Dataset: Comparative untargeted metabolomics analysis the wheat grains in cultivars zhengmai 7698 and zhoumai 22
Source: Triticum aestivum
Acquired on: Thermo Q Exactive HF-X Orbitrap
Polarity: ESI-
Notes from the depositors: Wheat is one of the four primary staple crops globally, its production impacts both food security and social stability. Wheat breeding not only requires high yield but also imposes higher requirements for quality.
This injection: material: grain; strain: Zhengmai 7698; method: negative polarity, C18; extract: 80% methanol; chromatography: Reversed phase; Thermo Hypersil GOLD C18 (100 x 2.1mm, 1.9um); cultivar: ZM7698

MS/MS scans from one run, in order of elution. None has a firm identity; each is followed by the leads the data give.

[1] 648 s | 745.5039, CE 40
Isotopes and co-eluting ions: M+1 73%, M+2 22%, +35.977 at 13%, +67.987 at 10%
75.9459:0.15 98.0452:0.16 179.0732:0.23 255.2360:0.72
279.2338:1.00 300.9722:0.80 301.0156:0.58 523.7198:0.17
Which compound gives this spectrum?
Ion formula probably C40H74O10P-. This scan alone may not settle the call. Much of the strong signal is not assigned to this ion.

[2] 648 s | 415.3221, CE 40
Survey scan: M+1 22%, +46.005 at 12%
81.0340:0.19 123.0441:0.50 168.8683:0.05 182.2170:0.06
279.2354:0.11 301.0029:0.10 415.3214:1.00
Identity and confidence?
Ranked ion formulas (unconfirmed): C27H43O3- 0.62. The first would be C27H44O3 as [M-H]-. Assuming C27H43O3-: peaks explained: 123.0441 C7H7O2-, 81.0340 C5H5O-.

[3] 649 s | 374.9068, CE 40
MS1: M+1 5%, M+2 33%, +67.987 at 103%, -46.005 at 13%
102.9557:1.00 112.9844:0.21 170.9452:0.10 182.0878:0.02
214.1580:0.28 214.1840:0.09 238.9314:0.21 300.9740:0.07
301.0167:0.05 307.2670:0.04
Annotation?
Reads as salt cluster ion (C5H5O10ClNa5-).

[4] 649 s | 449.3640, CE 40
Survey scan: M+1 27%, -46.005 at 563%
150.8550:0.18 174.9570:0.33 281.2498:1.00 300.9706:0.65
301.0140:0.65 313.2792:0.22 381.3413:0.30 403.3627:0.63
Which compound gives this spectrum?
Ion formula probably C28H49O4-. This scan alone may not settle the call. Much of the strong signal is not assigned to this ion.

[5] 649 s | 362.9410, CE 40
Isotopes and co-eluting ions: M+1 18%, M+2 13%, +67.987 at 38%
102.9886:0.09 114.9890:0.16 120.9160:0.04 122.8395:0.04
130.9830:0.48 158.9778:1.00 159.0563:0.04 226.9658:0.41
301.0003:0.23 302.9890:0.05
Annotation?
Reads as inorganic or metal-containing ion.

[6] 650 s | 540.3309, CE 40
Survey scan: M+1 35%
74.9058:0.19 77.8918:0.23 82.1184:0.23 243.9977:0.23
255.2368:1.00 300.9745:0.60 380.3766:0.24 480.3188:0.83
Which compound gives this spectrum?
Ion formula C25H51NO9P-; adduct and structure open. Much of the strong signal is not assigned to this ion.

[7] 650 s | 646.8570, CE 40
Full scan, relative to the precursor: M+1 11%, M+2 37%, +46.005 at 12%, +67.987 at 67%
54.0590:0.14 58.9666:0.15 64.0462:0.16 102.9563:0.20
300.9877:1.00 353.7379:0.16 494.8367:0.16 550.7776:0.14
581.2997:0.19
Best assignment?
Reads as inorganic or metal-containing ion. This scan alone may not settle the call.

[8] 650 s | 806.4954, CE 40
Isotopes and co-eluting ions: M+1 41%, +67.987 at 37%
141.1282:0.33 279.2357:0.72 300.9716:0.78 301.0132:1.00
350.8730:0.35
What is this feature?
Ion formula C42H74NNaO10P-; adduct and structure open. This ion alone may not settle the call.
